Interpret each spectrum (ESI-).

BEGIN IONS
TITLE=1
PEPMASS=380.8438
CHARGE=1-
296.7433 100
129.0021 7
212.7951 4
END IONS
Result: Likely inorganic or metal-containing ion. It comes off at 647 s. CE 35.

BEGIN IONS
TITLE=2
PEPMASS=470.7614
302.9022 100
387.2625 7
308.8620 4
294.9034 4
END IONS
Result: Likely inorganic or metal-containing ion. It comes off at 666 s. CE 35.

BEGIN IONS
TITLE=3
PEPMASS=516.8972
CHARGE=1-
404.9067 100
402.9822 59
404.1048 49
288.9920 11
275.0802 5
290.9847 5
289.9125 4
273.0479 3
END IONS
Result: Likely inorganic or metal-containing ion. This scan alone may not settle the call. It comes off at 613 s. CE 35.

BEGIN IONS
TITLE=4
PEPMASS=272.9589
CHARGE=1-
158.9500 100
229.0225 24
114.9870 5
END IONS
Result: Likely inorganic or metal-containing ion. This scan alone may not settle the call. It comes off at 627 s. CE 35.

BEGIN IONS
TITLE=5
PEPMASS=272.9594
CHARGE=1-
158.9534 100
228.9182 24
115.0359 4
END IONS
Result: Likely inorganic or metal-containing ion. It comes off at 597 s. CE 35.

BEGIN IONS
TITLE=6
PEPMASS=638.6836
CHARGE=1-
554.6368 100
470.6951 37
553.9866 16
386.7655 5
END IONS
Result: Likely inorganic or metal-containing ion. It comes off at 665 s. CE 35.

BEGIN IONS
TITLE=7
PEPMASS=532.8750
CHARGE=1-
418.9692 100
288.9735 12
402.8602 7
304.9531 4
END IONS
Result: Likely inorganic or metal-containing ion. It comes off at 601 s. CE 35.

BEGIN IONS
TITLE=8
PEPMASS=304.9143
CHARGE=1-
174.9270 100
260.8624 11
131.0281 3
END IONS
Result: Likely inorganic or metal-containing ion. It comes off at 613 s. CE 35.

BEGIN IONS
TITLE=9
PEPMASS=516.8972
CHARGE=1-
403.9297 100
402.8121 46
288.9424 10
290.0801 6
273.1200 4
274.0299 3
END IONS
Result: Likely inorganic or metal-containing ion. It comes off at 614 s. CE 35.

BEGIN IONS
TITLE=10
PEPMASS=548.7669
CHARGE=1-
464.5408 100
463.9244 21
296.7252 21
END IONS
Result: Likely inorganic or metal-containing ion. It comes off at 637 s. CE 35.

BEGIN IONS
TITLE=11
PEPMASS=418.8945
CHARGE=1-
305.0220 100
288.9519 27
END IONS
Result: Likely inorganic or metal-containing ion. This scan alone may not settle the call. It comes off at 606 s. CE 35.

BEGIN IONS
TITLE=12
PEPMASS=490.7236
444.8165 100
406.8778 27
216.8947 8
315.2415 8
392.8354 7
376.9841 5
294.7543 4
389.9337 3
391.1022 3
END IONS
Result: Likely inorganic or metal-containing ion. It comes off at 663 s. CE 35.

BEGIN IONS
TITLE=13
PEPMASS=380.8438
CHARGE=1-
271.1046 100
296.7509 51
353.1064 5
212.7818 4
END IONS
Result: Likely inorganic or metal-containing ion. This scan alone may not settle the call. It comes off at 670 s. CE 35.

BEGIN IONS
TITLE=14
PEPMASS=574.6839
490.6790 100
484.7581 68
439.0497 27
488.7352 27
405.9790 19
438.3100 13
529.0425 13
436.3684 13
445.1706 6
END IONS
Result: Likely inorganic or metal-containing ion. It comes off at 661 s. CE 35.

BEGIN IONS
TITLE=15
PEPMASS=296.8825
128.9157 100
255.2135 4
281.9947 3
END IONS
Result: Likely inorganic or metal-containing ion. It comes off at 642 s. CE 35.

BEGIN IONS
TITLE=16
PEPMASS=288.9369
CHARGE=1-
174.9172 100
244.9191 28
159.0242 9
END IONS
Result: Likely inorganic or metal-containing ion. It comes off at 597 s. CE 35.

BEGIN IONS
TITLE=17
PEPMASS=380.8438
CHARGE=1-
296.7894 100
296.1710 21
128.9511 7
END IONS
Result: Likely inorganic or metal-containing ion. It comes off at 642 s. CE 35.

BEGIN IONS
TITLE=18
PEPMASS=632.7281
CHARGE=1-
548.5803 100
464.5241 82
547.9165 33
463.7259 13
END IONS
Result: Likely inorganic or metal-containing ion. It comes off at 637 s. CE 35.

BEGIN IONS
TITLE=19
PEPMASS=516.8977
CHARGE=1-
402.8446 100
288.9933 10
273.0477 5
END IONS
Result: Likely inorganic or metal-containing ion. This scan alone may not settle the call. It comes off at 597 s. CE 35.

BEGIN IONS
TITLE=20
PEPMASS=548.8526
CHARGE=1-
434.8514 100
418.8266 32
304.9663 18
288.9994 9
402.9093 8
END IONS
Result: Likely inorganic or metal-containing ion. It comes off at 607 s. CE 35.

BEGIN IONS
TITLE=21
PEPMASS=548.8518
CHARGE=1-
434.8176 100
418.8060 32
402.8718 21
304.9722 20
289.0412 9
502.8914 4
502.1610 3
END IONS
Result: Likely inorganic or metal-containing ion. It comes off at 613 s. CE 35.

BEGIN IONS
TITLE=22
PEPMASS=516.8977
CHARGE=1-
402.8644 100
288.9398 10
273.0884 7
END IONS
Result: Likely inorganic or metal-containing ion. This scan alone may not settle the call. It comes off at 602 s. CE 35.

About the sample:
Listed for the study as a whole: Petroselinum crispum, blank sample
Instrument: LTQ-FT (Thermo Fisher Scientific)
This injection: tissue: shoot; treatment: greenhouse grown, 15N labeled; cultivar: Paramount; organism: Petroselinum crispum
Title: LC-MS analysis of parsley
Accession: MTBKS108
